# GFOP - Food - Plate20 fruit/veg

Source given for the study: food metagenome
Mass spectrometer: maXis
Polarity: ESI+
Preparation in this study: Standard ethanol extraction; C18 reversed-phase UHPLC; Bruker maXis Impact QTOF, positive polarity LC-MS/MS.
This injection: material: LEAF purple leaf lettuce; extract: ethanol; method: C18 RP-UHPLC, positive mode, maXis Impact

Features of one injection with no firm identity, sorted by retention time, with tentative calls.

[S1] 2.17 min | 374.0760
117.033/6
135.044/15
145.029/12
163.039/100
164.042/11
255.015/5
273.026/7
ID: No confident formula. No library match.

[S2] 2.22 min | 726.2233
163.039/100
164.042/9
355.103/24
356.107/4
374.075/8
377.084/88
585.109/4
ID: Tentatively Chlorogenic Acid, O=C(C=Cc1ccc(O)c(O)c1)OC1CC(O)(C(=O)O)CC(O)C1O (C16H18O9, [2M+NH4]+). Another ion of the same compound would help confirm this.
Peaks:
  585.109 = C24H25O17+
  355.103 = C16H19O9+
  163.039 = C9H7O3+

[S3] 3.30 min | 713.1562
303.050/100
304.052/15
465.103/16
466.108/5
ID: Tentatively O=C(O)CC(=O)OCC1OC(Oc2c(-c3ccc(OC4OC(CO)C(O)C(O)C4O)c(O)c3)oc3cc(O)cc(O)c3c2=O)C(O)C(O)C1O or a related isomer (C30H32O20, [M+H]+). Class: Flavonoids.
Peaks:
  465.103 = C21H21O12+
  303.050 = C15H11O7+
Chance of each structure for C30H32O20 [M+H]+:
  O=C(O)CC(=O)OCC1OC(Oc2c(-c3ccc(OC4OC(CO)C(O)C(O)C4O)c(O)c3)oc3cc(O)cc(O)c3c2=O)C(O)C(O)C1O: 0.13
  other: 0.87

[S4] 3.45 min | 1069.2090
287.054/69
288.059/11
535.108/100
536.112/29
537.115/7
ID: Composition C48H45O28+; not identified further. Much of the strong signal is not assigned to this ion.

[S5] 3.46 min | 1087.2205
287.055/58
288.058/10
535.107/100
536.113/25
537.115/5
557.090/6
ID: Ion formula probably C48H47O29+. Another ion of the same compound would help confirm this. Much of the strong signal is not assigned to this ion.

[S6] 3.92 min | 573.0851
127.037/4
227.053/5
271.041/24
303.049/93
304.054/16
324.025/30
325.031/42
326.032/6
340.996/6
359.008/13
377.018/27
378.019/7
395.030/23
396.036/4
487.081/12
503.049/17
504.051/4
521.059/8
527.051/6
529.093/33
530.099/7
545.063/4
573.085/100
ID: [M+Na]+ of C24H22O15; probably Quercetin 3-O-malonylglucoside, O=C(O)CC(=O)OCC1OC(Oc2c(-c3ccc(O)c(O)c3)oc3cc(O)cc(O)c3c2=O)C(O)C(O)C1O or a near isomer. Class: Flavonoids.
Peaks:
  573.085 = precursor
  529.093 = C23H22NaO13+ (CO2 lost)
  359.008 = C9H11O15+
  340.996 = C7H10NaO14+
  325.031 = C15H10NaO7+
  324.025 = C15H9NaO7+•
  303.049 = C15H11O7+
  227.053 = C8H12NaO6+
  127.037 = C4H8NaO3+

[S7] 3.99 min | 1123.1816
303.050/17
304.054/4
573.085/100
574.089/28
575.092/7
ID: Composition C48H44NaO30+; not identified further. Much of the strong signal is not assigned to this ion.

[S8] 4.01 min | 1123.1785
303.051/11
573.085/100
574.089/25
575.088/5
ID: Composition C48H44NaO30+; not identified further. Much of the strong signal is not assigned to this ion.

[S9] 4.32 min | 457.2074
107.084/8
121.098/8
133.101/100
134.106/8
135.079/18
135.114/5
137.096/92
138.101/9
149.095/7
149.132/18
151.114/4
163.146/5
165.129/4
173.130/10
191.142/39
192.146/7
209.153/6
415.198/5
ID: C22H33O10+; most likely C22H32O10 as [M+H]+. No structure assigned. This scan alone may not settle the call.
Peaks:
  209.153 = C13H21O2+
  191.142 = C13H19O+
  149.132 = C11H17+
  137.096 = C9H13O+
  133.101 = C10H13+
Chance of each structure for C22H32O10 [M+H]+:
  CC1=CC(=O)CC(C)(C)C1C=CC(C)OC1OC(COC(=O)CC(=O)O)C(O)C(O)C1O (in silico): 0.12
  other: 0.88

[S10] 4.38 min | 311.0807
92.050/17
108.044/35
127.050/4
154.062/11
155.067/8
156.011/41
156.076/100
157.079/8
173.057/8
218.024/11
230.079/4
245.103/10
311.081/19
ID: Likely Sulfadimethoxine, COc1cc(NS(=O)(=O)c2ccc(N)cc2)nc(OC)n1 (C12H14N4O4S, [M+H]+). Class: Benzene and substituted derivatives.
Peaks:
  311.081 = precursor
  245.103 = C12H13N4O2+ (H2O2S lost)
  218.024 = C6H8N3O4S+ (C6H7N lost)
  156.076 = C6H10N3O2+
  156.011 = C6H6NO2S+
  127.050 = C5H7N2O2+
  108.044 = C6H6NO+
  92.050 = C6H6N+
Chance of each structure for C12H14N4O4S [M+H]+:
  Sulfadimethoxine, COc1cc(NS(=O)(=O)c2ccc(N)cc2)nc(OC)n1: 0.79
  sulphamoprine, COc1cc(OC)nc(NS(=O)(=O)c2ccc(N)cc2)n1: 0.09
  Sulfadoxine, COc1ncnc(NS(=O)(=O)c2ccc(N)cc2)c1OC: 0.05
  other: 0.07

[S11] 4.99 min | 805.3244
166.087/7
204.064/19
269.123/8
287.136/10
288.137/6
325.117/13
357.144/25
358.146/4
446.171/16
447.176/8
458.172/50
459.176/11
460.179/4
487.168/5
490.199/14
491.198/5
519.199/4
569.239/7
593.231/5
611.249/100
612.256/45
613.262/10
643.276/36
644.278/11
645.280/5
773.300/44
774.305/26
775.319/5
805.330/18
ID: Tentatively Ep-PxB-5, C=CC1=C(C)C(=Cc2[nH]c(C3c4[nH]c(Cc5[nH]c(C=O)c(C)c5CCOC5OC(CO)C(O)C(O)C5O)c(C)c4C(=O)C3C(=O)OC)c(CCC(=O)O)c2C)NC1=O or a related isomer (C41H48N4O13, [M+H]+). Class: Tetrapyrroles and derivatives.
Peaks:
  805.330 = precursor
  775.319 = C40H47N4O12+ (CH2O lost)
  773.300 = C40H45N4O12+ (CH4O lost)
  643.276 = C35H39N4O8+
  491.198 = C19H31N4O11+
  446.171 = C25H24N3O5+
  357.144 = C19H21N2O5+
  325.117 = C18H17N2O4+
  288.137 = C20H18NO+
  204.064 = C11H10NO3+
Chance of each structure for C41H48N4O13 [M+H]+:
  Ep-PxB-5, C=CC1=C(C)C(=Cc2[nH]c(C3c4[nH]c(Cc5[nH]c(C=O)c(C)c5CCOC5OC(CO)C(O)C(O)C5O)c(C)c4C(=O)C3C(=O)OC)c(CCC(=O)O)c2C)NC1=O: 0.58
  C=CC1=C(C)C(=Cc2[nH]c(C3c4[nH]c(Cc5[nH]c(C=O)c(C)c5CCO)c(C)c4C(=O)C3C(=O)OC)c(CCC(=O)OC3OC(CO)C(O)C(O)C3O)c2C)NC1=O (in silico): 0.03
  other: 0.39

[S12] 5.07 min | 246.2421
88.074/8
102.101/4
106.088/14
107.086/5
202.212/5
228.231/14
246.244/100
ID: Composition C14H32NO2+; not identified further. This scan alone may not settle the call.

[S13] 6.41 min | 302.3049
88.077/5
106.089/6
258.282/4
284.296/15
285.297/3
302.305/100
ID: Composition C18H40NO2+; not identified further.

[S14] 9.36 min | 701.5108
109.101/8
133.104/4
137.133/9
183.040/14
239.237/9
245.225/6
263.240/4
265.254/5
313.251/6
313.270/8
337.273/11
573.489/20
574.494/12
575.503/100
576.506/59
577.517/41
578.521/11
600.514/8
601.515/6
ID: Tentatively 1-palmitoyl-2-linoleoyl-glycero-3-phosphoethanol, CCCCCC=CCC=CCCCCCCCC(=O)OC(COC(=O)CCCCCCCCCCCCCCC)COP(=O)(O)OCC or a related isomer (C39H73O8P, [M+H]+). Class: Glycerophospholipids.
Peaks:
  577.517 = C37H69O4+
  575.503 = C37H67O4+
  574.494 = C37H66O4+•
  573.489 = C37H65O4+
  337.273 = C21H37O3+
  313.251 = C22H33O+
  245.225 = C18H29+
  239.237 = C16H31O+
  137.133 = C10H17+
  109.101 = C8H13+
Chance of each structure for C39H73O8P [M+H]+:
  1-palmitoyl-2-linoleoyl-glycero-3-phosphoethanol, CCCCCC=CCC=CCCCCCCCC(=O)OC(COC(=O)CCCCCCCCCCCCCCC)COP(=O)(O)OCC: 0.54
  CCCCCC=CCC=CCCCCCCCC(=O)OCC(COP(=O)(O)OCC)OC(=O)CCCCCCCCCCCCCCC: 0.13
  CCCCCC=CCC=CCCCCCCCC(=O)OC(COC(=O)C(C)CCCCCCCCCCCCC)COP(=O)(O)OCC: 0.03
  other: 0.30

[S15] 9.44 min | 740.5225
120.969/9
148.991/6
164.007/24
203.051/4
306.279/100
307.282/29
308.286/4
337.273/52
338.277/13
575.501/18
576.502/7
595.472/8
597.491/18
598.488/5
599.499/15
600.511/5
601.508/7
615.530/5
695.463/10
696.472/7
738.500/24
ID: Tentatively LNAPE 18:2/N-18:2, CCCCCC=CCC=CCCCCCCCC(=O)NCCOP(=O)(O)OCC(O)COC(=O)CCCCCCCC=CCC=CCCCCC or a related isomer (C41H74NO8P, [M+H]+). Class: Glycerophospholipids.
Peaks:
  695.463 = C39H68O8P+ (C2H7N lost)
  600.511 = C35H71NO4P+
  595.472 = C39H63O4+
  575.501 = C37H67O4+
  337.273 = C21H37O3+
  306.279 = C20H36NO+
  120.969 = C2H2O4P+
Chance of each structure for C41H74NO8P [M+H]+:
  LNAPE 18:2/N-18:2, CCCCCC=CCC=CCCCCCCCC(=O)NCCOP(=O)(O)OCC(O)COC(=O)CCCCCCCC=CCC=CCCCCC: 0.68
  other: 0.32

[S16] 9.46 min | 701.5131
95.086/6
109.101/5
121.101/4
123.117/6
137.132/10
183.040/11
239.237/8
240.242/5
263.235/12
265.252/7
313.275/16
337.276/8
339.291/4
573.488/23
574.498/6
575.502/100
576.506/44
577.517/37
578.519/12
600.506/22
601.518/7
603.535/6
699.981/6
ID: Tentatively CCCCCC=CCC=CCCCCCCCC(=O)OCC(COP(=O)(O)OCC)OC(=O)CCCCCCCCCCCCCCC or a related isomer (C39H73O8P, [M+H]+). Class: Glycerophospholipids.
Peaks:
  603.535 = C39H71O4+ (H3PO4 lost)
  601.518 = C39H69O4+ (H5O4P lost)
  577.517 = C37H69O4+
  575.502 = C37H67O4+
  573.488 = C37H65O4+
  265.252 = C18H33O+
  239.237 = C16H31O+
  137.132 = C10H17+
  123.117 = C9H15+
  121.101 = C9H13+
  109.101 = C8H13+
  95.086 = C7H11+
Chance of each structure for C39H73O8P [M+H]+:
  1-palmitoyl-2-linoleoyl-glycero-3-phosphoethanol, CCCCCC=CCC=CCCCCCCCC(=O)OC(COC(=O)CCCCCCCCCCCCCCC)COP(=O)(O)OCC: 0.30
  CCCCCC=CCC=CCCCCCCCC(=O)OCC(COP(=O)(O)OCC)OC(=O)CCCCCCCCCCCCCCC: 0.14
  other: 0.56
